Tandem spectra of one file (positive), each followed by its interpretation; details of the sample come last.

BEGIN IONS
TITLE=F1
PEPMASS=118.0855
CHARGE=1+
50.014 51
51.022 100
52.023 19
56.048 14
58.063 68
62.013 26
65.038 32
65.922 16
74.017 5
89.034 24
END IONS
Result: Tentative composition C5H12NO2+. This scan alone may not settle the call. RT = 61 s

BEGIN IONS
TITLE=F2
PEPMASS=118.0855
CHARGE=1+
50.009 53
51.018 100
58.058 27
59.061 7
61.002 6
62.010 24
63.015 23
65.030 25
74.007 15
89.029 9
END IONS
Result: Ion formula C5H12NO2+; adduct and structure open. This scan alone may not settle the call. Some main peaks are unassigned, so the spectrum may be mixed. RT = 62 s

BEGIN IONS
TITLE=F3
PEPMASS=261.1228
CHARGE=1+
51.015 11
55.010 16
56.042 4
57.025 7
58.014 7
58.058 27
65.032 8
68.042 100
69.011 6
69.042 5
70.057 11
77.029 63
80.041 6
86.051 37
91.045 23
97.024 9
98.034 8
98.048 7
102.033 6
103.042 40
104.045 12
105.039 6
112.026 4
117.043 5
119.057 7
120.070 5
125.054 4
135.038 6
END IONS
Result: Tentative composition C14H17N2O3+. This scan alone may not settle the call. Some main peaks are unassigned, so the spectrum may be mixed. RT = 63 s

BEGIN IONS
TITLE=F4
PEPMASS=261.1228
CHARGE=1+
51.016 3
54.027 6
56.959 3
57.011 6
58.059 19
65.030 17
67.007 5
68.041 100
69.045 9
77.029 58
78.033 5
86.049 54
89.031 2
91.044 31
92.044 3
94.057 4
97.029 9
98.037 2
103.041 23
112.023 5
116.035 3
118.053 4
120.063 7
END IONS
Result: Tentative composition C14H17N2O3+. This scan alone may not settle the call. Some main peaks are unassigned, so the spectrum may be mixed. RT = 64 s

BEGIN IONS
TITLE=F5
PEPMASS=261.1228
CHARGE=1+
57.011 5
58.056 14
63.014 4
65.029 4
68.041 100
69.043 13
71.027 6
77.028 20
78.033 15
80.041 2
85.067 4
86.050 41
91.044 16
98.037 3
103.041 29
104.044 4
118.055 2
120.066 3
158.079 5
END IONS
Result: Tentative composition C14H17N2O3+. This scan alone may not settle the call. Some main peaks are unassigned, so the spectrum may be mixed. RT = 64 s

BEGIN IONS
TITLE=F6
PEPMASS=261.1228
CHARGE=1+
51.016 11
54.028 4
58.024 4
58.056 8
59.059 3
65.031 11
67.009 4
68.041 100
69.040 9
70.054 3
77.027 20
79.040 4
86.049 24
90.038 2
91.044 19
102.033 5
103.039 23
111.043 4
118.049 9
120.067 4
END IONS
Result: Tentative composition C14H17N2O3+. This scan alone may not settle the call. Some main peaks are unassigned, so the spectrum may be mixed. RT = 65 s

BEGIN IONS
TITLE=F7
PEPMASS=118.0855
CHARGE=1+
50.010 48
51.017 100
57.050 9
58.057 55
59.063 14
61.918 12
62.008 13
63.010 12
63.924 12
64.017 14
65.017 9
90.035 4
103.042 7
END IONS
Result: Ion formula C5H12NO2+; adduct and structure open. This scan alone may not settle the call. Some main peaks are unassigned, so the spectrum may be mixed. RT = 65 s

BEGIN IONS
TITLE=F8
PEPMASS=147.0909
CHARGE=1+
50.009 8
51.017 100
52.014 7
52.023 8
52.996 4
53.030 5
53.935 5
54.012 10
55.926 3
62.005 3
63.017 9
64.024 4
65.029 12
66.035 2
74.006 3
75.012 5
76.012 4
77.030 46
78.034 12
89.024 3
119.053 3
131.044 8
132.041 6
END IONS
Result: Ion formula C9H11N2+; adduct and structure open. This scan alone may not settle the call. Some main peaks are unassigned, so the spectrum may be mixed. RT = 66 s

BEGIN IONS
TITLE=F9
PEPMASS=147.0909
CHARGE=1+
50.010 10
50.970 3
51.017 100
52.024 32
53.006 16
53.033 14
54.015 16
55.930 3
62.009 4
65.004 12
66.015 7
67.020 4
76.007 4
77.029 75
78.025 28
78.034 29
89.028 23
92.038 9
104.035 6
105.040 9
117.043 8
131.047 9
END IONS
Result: Ion formula C9H11N2+; adduct and structure open. This scan alone may not settle the call. Some main peaks are unassigned, so the spectrum may be mixed. RT = 66 s

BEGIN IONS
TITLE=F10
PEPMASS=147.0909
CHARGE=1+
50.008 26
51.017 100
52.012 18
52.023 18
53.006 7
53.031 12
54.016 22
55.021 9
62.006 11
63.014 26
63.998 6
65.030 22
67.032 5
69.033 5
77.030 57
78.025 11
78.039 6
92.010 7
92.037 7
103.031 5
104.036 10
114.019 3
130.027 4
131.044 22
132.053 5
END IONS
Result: Tentative composition C9H11N2+. Some main peaks are unassigned, so the spectrum may be mixed. RT = 67 s

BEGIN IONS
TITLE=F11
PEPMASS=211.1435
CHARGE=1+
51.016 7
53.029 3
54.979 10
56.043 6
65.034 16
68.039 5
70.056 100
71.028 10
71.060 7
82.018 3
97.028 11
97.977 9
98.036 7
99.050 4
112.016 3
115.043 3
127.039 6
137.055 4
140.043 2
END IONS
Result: Tentative composition C11H19N2O2+. This scan alone may not settle the call. Some main peaks are unassigned, so the spectrum may be mixed. RT = 67 s

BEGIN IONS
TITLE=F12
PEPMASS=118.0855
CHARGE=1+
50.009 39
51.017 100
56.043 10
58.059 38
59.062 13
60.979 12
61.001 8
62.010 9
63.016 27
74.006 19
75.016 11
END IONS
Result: Ion formula C5H12NO2+; adduct and structure open. This scan alone may not settle the call. Some main peaks are unassigned, so the spectrum may be mixed. RT = 68 s

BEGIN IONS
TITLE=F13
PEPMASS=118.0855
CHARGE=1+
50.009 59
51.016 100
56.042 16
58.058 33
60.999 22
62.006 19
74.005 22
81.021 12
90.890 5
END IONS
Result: Ion formula C5H12NO2+; adduct and structure open. This scan alone may not settle the call. Some main peaks are unassigned, so the spectrum may be mixed. RT = 68 s

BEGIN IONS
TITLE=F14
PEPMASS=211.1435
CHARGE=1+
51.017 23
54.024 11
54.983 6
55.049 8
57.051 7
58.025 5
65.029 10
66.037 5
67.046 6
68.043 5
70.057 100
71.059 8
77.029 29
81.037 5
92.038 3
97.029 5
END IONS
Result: Tentative composition C11H19N2O2+. This scan alone may not settle the call. Some main peaks are unassigned, so the spectrum may be mixed. RT = 69 s

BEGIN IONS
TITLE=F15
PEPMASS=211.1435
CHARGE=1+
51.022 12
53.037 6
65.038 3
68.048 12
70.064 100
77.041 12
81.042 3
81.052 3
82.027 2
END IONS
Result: Assigned ions: 70.064 C4H8N+, 68.048 C4H6N+. [M+H]+ of C11H18N2O2; a weak lead is Cyclo(proline-leucine), CC(C)CC1NC(=O)C2CCCN2C1=O or something close to it. Class: Carboxylic acids and derivatives. RT = 70 s.
Possible structures for C11H18N2O2 [M+H]+ (probability): Cyclo(proline-leucine), CC(C)CC1NC(=O)C2CCCN2C1=O 0.52; other 0.48

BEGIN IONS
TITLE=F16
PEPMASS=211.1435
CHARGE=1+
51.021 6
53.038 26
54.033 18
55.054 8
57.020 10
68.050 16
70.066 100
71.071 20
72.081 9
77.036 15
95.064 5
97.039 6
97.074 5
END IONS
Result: Fragment formulas: 70.066 C4H8N+, 54.033 C3H4N+, 53.038 C4H5+. [M+H]+ of C11H18N2O2; a weak lead is Cyclo(proline-leucine), CC(C)CC1NC(=O)C2CCCN2C1=O or something close to it. Class: Carboxylic acids and derivatives. RT = 70 s.
Possible structures for C11H18N2O2 [M+H]+ (probability): Cyclo(proline-leucine), CC(C)CC1NC(=O)C2CCCN2C1=O 0.50; other 0.50

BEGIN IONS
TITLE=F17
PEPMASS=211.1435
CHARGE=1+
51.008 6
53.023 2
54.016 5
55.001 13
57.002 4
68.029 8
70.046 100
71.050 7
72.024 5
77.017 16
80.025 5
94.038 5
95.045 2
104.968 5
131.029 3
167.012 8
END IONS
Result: Tentative composition C11H19N2O2+. Some main peaks are unassigned, so the spectrum may be mixed. RT = 71 s

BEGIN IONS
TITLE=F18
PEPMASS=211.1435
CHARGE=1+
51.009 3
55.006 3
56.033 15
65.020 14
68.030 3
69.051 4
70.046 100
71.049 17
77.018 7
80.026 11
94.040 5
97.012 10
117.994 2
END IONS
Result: Tentative composition C11H19N2O2+. This scan alone may not settle the call. Some main peaks are unassigned, so the spectrum may be mixed. RT = 71 s

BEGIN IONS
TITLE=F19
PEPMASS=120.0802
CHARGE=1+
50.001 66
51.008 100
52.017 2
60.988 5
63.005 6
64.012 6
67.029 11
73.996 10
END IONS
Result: Ion formula C8H10N+; adduct and structure open. This scan alone may not settle the call. Some main peaks are unassigned, so the spectrum may be mixed. RT = 72 s

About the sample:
Organism or sample type: Antarctic bacteria
MS platform: Agilent QTOF
Treatment: lipopolysaccharide (LPS)
Medium: CGA
Study: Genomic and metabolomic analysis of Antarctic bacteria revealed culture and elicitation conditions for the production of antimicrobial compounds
Keywords: Metabolome, Antarctic, Bacteria
